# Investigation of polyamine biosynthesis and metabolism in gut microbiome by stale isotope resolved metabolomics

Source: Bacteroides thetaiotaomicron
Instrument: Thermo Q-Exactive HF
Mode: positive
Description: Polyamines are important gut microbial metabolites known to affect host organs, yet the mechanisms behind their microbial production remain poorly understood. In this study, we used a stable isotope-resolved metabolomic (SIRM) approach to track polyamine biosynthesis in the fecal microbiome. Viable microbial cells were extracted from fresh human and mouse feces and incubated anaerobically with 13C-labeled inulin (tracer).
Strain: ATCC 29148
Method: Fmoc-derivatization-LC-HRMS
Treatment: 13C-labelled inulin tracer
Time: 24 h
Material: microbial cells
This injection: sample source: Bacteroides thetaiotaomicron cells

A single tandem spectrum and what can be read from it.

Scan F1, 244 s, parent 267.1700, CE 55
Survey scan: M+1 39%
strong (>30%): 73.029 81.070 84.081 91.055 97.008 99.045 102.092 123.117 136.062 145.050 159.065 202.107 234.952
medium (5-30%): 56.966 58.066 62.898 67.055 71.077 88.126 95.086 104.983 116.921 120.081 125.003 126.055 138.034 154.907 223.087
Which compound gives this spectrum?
By mass alone: 126.055 C6H8NO2+, 123.117 C9H15+, 120.081 C8H10N+, 102.092 C5H12NO+, 99.045 C5H7O2+, 95.086 C7H11+, 91.055 C7H7+, 84.081 C5H10N+, 81.070 C6H9+, 73.029 C3H5O2+, 67.055 C5H7+. No formula scored well. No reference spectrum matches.
